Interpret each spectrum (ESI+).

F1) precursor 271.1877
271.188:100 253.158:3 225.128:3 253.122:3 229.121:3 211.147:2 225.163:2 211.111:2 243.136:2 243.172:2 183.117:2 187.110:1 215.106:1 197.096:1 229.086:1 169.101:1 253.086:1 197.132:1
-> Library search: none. No formula scored well. Retention time: 439 s.

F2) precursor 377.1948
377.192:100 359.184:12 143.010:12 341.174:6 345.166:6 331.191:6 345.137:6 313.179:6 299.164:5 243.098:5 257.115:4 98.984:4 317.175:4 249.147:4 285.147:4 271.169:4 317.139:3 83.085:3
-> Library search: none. No formula scored well. Losses from the precursor: H2O to 359.184. Fragments with one fitting formula: 83.085 C6H11+. Retention time: 441 s.

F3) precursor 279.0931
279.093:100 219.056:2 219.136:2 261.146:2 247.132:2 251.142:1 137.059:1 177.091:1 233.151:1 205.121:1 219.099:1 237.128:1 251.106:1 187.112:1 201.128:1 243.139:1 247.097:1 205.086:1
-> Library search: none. No formula scored well. Retention time: 442 s.

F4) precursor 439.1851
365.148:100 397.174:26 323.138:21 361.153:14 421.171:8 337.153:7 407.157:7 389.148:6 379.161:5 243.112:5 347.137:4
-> C24H27N2O6+; most likely C24H26N2O6 as [M+H]+. No structure assigned. (p = 0.88). Retention time: 443 s.
Annotated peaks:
- 243.112 C14H15N2O2+
- 323.138 C19H19N2O3+
- 337.153 C20H21N2O3+
- 347.137 C21H19N2O3+ (C3H8O3 lost)
- 361.153 C22H21N2O3+ (C2H6O3 lost)
- 365.148 C21H21N2O4+ (C3H6O2 lost)
- 389.148 C23H21N2O4+ (CH6O2 lost)
- 397.174 C22H25N2O5+ (C2H2O lost)

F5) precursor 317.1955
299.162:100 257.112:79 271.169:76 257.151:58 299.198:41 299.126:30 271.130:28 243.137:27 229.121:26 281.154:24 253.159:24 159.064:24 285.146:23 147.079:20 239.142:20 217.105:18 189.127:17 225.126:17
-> Best ion formula, uncertain: C16H29O6+. Another ion of the same compound would help confirm this. Retention time: 444 s.

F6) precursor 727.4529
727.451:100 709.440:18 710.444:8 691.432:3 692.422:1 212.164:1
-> C41H63N2O9+; most likely C41H62N2O9 as [M+H]+. No structure assigned. (p = 0.76). Retention time: 446 s.
Annotated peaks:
- 212.164 C12H22NO2+
- 709.440 C41H61N2O8+ (H2O lost)
- 727.451 precursor

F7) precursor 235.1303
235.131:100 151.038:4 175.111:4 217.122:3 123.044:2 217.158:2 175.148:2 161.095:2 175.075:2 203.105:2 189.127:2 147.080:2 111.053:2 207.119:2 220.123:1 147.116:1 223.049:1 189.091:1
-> Best ion formula, uncertain: C12H20NaO3+. Retention time: 453 s.

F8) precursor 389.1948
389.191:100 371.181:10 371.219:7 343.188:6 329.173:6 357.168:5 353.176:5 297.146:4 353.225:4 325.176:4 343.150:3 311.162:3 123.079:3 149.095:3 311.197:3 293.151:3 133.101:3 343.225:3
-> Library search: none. No formula scored well. Losses from the precursor: CH4O to 357.168, CH2O2 to 343.188, C2H4O2 to 329.173. Fragments with one fitting formula: 149.095 C10H13O+, 133.101 C10H13+. Retention time: 455 s.

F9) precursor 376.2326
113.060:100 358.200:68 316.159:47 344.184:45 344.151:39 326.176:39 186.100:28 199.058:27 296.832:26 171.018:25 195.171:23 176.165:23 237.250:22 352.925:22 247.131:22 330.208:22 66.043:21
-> Best ion formula, uncertain: C18H34NO7+. Another ion of the same compound would help confirm this. Retention time: 457 s.

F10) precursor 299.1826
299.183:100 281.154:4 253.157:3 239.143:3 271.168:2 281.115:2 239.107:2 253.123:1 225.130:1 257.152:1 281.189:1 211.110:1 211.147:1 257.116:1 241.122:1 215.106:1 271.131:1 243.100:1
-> Probably not a sample metabolite as such: calcium adduct ion, CaC14H31N2S+. (p = 0.62). Retention time: 460 s.

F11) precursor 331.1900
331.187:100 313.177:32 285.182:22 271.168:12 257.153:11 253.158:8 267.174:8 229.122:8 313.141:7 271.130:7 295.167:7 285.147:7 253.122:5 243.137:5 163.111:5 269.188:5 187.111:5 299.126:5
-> The ion is C20H27O4+. (p = 1.00). Retention time: 463 s.
Annotated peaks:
- 163.111 C11H15O+
- 187.111 C13H15O+
- 229.122 C15H17O2+
- 243.137 C16H19O2+ (C4H8O2 lost)
- 253.122 C17H17O2+ (C3H10O2 lost)
- 253.158 C18H21O+ (C2H6O3 lost)
- 257.153 C17H21O2+ (C3H6O2 lost)
- 267.174 C19H23O+ (CH2O2 + H2O lost)
- 271.168 C18H23O2+ (C2H4O2 lost)
- 285.147 C18H21O3+ (C2H6O lost)
- 331.187 precursor

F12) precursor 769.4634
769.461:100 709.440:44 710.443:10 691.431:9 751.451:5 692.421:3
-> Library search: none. No formula scored well. Losses from the precursor: H2O to 751.451, C2H4O2 to 709.440. Retention time: 464 s.

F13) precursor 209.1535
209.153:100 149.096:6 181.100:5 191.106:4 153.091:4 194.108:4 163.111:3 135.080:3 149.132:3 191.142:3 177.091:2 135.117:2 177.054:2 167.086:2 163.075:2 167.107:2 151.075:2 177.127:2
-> C13H21O2+; most likely C13H20O2 as [M+H]+. No structure assigned. (p = 0.84). Retention time: 466 s.
Annotated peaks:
- 135.080 C9H11O+ (C4H10O lost)
- 135.117 C10H15+ (C3H6O2 lost)
- 149.096 C10H13O+ (C3H8O lost)
- 149.132 C11H17+ (C2H4O2 lost)
- 151.075 C9H11O2+ (C4H10 lost)
- 153.091 C9H13O2+ (C4H8 lost)
- 163.111 C11H15O+ (C2H6O lost)
- 167.107 C10H15O2+ (C3H6 lost)
- 177.127 C12H17O+ (CH4O lost)
- 191.142 C13H19O+ (H2O lost)
- 209.153 precursor

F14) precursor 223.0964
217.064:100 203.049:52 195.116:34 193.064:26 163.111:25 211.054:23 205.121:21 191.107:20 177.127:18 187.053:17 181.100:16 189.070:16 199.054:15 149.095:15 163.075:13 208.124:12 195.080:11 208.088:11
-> The ion is C12H15O4+. A better scan would help confirm this. Retention time: 467 s.

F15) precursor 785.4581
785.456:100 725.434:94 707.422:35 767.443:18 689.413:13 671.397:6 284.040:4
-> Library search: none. No formula scored well. Losses from the precursor: H2O to 767.443, C2H4O2 to 725.434. Retention time: 469 s.

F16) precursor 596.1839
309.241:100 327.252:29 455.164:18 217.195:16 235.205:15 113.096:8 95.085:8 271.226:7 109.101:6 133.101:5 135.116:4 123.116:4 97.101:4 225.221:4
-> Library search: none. No formula scored well. Losses from the precursor: C2H8NO4P to 455.164. Fragments with one fitting formula: 133.101 C10H13+, 113.096 C7H13O+, 109.101 C8H13+, 95.085 C7H11+. Retention time: 472 s.

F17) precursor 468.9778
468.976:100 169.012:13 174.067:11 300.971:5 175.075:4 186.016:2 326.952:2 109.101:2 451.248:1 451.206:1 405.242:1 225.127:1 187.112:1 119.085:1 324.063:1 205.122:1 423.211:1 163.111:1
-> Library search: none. No formula scored well. Fragments with one fitting formula: 163.111 C11H15O+, 119.085 C9H11+, 109.101 C8H13+. Retention time: 474 s.

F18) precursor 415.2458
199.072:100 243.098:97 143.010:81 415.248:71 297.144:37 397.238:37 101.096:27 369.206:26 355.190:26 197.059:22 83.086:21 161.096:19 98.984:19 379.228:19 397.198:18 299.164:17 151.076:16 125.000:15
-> Likely bis(2-butoxyethyl) 2-(3-hydroxybutoxy)ethyl phosphate, CCCCOCCOP(=O)(OCCOCCCC)OCCOCCC(C)O or a close isomer (C18H39O8P, [M+H]+). (p = 0.75). Retention time: 485 s.
Structure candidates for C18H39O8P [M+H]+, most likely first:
- bis(2-butoxyethyl) 2-(3-hydroxybutoxy)ethyl phosphate, CCCCOCCOP(=O)(OCCOCCCC)OCCOCCC(C)O, p=43%
- bis(2-butoxyethyl) 2-(4-hydroxybutoxy)ethyl phosphate, CCCCOCCOP(=O)(OCCOCCCC)OCCOCCCCO, p=8%
- bis(2-butoxyethyl) 2-(1-hydroxybutoxy)ethyl phosphate, CCCCOCCOP(=O)(OCCOCCCC)OCCOC(O)CCC, p=4%
- something else, p=45%
Annotated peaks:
- 83.086 C6H11+
- 98.984 H4O4P+
- 101.096 C6H13O+
- 125.000 C2H6O4P+
- 143.010 C2H8O5P+
- 151.076 C9H11O2+
- 161.096 C11H13O+
- 199.072 C6H16O5P+
- 243.098 C8H20O6P+
- 297.144 C12H26O6P+
- 415.248 precursor

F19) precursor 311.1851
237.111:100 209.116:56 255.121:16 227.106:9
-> C17H27O5+; most likely C17H26O5 as [M+H]+. No structure assigned. (p = 0.80). Retention time: 486 s.
Annotated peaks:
- 209.116 C12H17O3+
- 227.106 C15H15O2+ (C2H12O3 lost)
- 237.111 C13H17O4+ (C4H10O lost)
- 255.121 C13H19O5+ (C4H8 lost)

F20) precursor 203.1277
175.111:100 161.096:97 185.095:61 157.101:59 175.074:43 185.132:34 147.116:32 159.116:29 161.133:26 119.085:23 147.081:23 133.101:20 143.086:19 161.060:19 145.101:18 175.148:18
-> The ion is C10H19O4+. May be an in-source fragment. Retention time: 486 s.

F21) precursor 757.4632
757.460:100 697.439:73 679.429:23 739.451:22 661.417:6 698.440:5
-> C42H65N2O10+; most likely C42H64N2O10 as [M+H]+. No structure assigned. (p = 0.73). Retention time: 487 s.
Structure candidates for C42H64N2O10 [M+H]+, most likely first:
- CNCCNCC1(O)C2OC(=O)C=C2C2C(CC3(O)C2(C)CCC2C3(O)CC3CC(C(C)C4CCCC4)CCC4C(O)CCC2(C=O)C34OC(C)=O)C1O (in silico), p=5%
- CNCCNCC1(O)C2OC(=O)C=C2C2C(CC3(OC(C)=O)C2(C)CCC2C3(O)CC3CC(C(C)C4CCCC4)CCC4C(O)CCC2(C=O)C34O)C1O (in silico), p=3%
- CNCCNCC1(O)C2OC(=O)C=C2C2C(CC3(O)C2(C)CCC2C3(O)CC3CC(C(C)C4CCCC4)CCC4C(OC(C)=O)CCC2(C=O)C34O)C1O (in silico), p=3%
- something else, p=89%
Annotated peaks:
- 661.417 C40H57N2O6+ (C2H8O4 lost)
- 679.429 C40H59N2O7+ (C2H6O3 lost)
- 697.439 C40H61N2O8+ (C2H4O2 lost)
- 739.451 C42H63N2O9+ (H2O lost)
- 757.460 precursor

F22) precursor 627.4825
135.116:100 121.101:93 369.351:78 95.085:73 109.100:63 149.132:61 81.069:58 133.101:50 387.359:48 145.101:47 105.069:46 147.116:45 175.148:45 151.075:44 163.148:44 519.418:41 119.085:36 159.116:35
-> C36H67O8+; most likely C36H66O8 as [M+H]+. No structure assigned. (p = 0.83). Retention time: 492 s.
Annotated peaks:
- 81.069 C6H9+
- 95.085 C7H11+
- 105.069 C8H9+
- 109.100 C8H13+
- 119.085 C9H11+
- 121.101 C9H13+
- 133.101 C10H13+
- 135.116 C10H15+
- 145.101 C11H13+
- 147.116 C11H15+
- 149.132 C11H17+
- 151.075 C9H11O2+
- 159.116 C12H15+
- 163.148 C12H19+
- 175.148 C13H19+
- 387.359 C27H47O+

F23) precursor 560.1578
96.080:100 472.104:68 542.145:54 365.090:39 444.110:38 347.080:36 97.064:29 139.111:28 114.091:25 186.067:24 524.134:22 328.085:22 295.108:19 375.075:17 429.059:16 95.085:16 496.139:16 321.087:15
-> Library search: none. No formula scored well. Losses from the precursor: H2O to 542.145, CH2O2 + H2O to 496.139. Fragments with one fitting formula: 139.111 C9H15O+, 114.091 C6H12NO+, 97.064 C6H9O+, 96.080 C6H10N+, 95.085 C7H11+. Retention time: 495 s.

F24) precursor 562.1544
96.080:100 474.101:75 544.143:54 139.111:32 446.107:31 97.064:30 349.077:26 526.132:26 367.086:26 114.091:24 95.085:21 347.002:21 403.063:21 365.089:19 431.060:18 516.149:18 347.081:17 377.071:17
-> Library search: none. Formula candidates: C26H28NO13+ (100% of fragment height). Assuming C26H28NO13+: main product ions: 544.143 C26H26NO12+, 526.132 C26H24NO11+, 516.149 C25H26NO11+, 474.101 C22H20NO11+, 446.107 C21H20NO10+, 431.060 C20H15O11+, 403.063 C19H15O10+, 377.071 C14H17O12+, 367.086 C13H19O12+, 347.081 C10H19O13+, 139.111 C9H15O+, 114.091 C6H12NO+, 97.064 C6H9O+, 96.080 C6H10N+, 95.085 C7H11+. Losses from the precursor: H2O to 544.143, 2 H2O to 526.132. Retention time: 499 s.

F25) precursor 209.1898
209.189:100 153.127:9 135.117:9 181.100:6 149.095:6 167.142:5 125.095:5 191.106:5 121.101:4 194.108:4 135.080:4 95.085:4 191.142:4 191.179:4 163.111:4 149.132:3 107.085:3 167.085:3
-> The ion is C14H25O+. Retention time: 500 s.

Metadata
Source given for the study: environmental samples
Instrument: LTQ Orbitrap Elite
Study design: Coastal water and aerosol samples were collected near a sewage-polluted river mouth and at a reference site to test whether coastal water pollution transfers to air in sea spray aerosol. Non-targeted LC-MS/MS was used to find chemical links between polluted water and aerosol.
Sample: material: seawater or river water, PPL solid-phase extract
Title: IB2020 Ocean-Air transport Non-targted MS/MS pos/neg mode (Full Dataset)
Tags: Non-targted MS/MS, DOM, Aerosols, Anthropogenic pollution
